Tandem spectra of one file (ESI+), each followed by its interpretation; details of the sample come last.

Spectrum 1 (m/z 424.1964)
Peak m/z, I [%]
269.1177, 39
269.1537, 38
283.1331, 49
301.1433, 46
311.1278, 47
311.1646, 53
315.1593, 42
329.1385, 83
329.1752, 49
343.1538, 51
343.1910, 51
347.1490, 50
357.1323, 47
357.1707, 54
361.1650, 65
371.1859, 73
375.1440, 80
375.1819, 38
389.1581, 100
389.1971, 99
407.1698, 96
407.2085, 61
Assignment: Ion C21H30NO8+, likely [M+NH4]+ of C21H26O8; structure open. Estimated probability 0.91. Elutes at 455 s.
Annotated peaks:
m/z 269.1537 C18H21O2+
m/z 283.1331 C18H19O3+
m/z 301.1433 C18H21O4+
m/z 311.1278 C19H19O4+
m/z 311.1646 C20H23O3+
m/z 315.1593 C19H23O4+
m/z 329.1385 C19H21O5+ (C2H9NO3 lost)
m/z 329.1752 C20H25O4+ (CH5NO4 lost)
m/z 343.1538 C20H23O5+ (CH7NO3 lost)
m/z 347.1490 C19H23O6+ (C2H7NO2 lost)
m/z 361.1650 C20H25O6+ (CH5NO2 lost)
m/z 375.1440 C20H23O7+ (CH7NO lost)
m/z 407.1698 C21H27O8+ (NH3 lost)

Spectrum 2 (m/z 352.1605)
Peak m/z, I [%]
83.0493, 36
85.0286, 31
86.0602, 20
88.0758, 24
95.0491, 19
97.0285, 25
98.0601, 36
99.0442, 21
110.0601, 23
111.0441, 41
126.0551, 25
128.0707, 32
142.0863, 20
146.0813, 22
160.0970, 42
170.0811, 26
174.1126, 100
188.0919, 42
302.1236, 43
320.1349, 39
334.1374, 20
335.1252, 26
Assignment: Best ion formula, uncertain: C14H26NO9+. Estimated probability 0.79. Elutes at 64 s.
Annotated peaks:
m/z 83.0493 C5H7O+
m/z 85.0286 C4H5O2+
m/z 86.0602 C4H8NO+
m/z 88.0758 C4H10NO+
m/z 95.0491 C6H7O+
m/z 97.0285 C5H5O2+
m/z 98.0601 C5H8NO+
m/z 99.0442 C5H7O2+
m/z 110.0601 C6H8NO+
m/z 111.0441 C6H7O2+
m/z 126.0551 C6H8NO2+
m/z 128.0707 C6H10NO2+
m/z 142.0863 C7H12NO2+
m/z 146.0813 C6H12NO3+
m/z 160.0970 C7H14NO3+
m/z 170.0811 C8H12NO3+
m/z 174.1126 C8H16NO3+
m/z 188.0919 C8H14NO4+
m/z 302.1236 C13H20NO7+ (CH6O2 lost)
m/z 320.1349 C13H22NO8+ (CH4O lost)

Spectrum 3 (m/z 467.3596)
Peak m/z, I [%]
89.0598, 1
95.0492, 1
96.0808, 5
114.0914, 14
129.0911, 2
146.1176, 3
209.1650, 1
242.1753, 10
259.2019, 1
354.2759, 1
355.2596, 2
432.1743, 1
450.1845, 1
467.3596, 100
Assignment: Best ion formula, uncertain: C25H47N4O4+. This scan alone may not settle the call. Estimated probability 0.84. Elutes at 319 s.
Annotated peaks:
m/z 96.0808 C6H10N+
m/z 114.0914 C6H12NO+
m/z 129.0911 C7H13O2+
m/z 146.1176 C7H16NO2+
m/z 209.1650 C12H21N2O+
m/z 242.1753 C13H24NO3+
m/z 259.2019 C13H27N2O3+
m/z 354.2759 C19H36N3O3+
m/z 355.2596 C19H35N2O4+
m/z 467.3596 C25H47N4O4+ precursor

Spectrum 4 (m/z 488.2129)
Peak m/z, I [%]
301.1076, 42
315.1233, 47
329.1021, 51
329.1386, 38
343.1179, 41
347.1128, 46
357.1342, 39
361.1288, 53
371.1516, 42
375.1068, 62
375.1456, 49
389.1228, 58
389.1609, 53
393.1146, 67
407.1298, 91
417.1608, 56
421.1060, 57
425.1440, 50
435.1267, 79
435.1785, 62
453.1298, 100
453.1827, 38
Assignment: Best ion formula, uncertain: C22H34NO11+. Another ion of the same compound would help confirm this. Elutes at 266 s.

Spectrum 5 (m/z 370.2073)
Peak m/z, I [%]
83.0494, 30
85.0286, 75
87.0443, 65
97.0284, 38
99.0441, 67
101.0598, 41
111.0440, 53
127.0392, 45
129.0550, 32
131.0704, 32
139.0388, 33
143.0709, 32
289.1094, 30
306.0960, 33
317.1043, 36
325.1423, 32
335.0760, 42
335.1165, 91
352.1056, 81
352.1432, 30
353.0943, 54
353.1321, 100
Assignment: Best ion formula, uncertain: C15H32NO9+. Another ion of the same compound would help confirm this. Elutes at 103 s.

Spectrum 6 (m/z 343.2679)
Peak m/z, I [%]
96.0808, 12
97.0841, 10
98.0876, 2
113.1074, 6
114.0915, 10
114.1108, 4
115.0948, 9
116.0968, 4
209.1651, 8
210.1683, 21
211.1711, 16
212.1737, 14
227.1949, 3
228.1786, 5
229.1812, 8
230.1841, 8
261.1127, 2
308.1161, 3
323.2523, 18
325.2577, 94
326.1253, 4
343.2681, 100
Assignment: Neutral losses: H2O to 325.2577. Low-mass fragments fit 114.0915 C6H12NO+, 113.1074 C6H13N2+, 96.0808 C6H10N+. Elutes at 224 s.

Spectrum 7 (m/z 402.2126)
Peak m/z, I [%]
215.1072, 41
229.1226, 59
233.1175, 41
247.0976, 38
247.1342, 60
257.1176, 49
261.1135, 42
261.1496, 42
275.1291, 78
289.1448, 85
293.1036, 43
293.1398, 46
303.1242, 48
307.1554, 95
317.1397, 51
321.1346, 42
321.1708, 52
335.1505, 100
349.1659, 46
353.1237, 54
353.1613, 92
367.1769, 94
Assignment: Ion C19H32NO8+, likely [M+NH4]+ of C19H28O8; structure open. Elutes at 449 s.

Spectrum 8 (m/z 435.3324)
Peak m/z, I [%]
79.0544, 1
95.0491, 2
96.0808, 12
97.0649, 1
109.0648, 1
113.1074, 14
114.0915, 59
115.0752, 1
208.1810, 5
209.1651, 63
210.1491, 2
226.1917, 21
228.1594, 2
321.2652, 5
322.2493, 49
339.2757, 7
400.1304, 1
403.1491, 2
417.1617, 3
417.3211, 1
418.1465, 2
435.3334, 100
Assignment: Tentative formulas, best first: C24H43N4O3+ (90% of fragment height). The first would be C24H42N4O3 as [M+H]+. If C24H43N4O3+: main product ions: 339.2757 C18H35N4O2+, 322.2493 C18H32N3O2+, 321.2652 C18H33N4O+, 226.1917 C12H24N3O+, 209.1651 C12H21N2O+, 208.1810 C12H22N3+, 114.0915 C6H12NO+, 113.1074 C6H13N2+, 96.0808 C6H10N+. Elutes at 264 s.

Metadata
Source given for the study: environmental samples
Acquired on: Q Exactive
Study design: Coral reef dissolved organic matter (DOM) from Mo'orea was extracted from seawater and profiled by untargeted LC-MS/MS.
Setting: coral reef, Mo'orea
Method: Q Exactive LC-MS/MS, PPL extract
Material: seawater DOM (PPL extract)
Data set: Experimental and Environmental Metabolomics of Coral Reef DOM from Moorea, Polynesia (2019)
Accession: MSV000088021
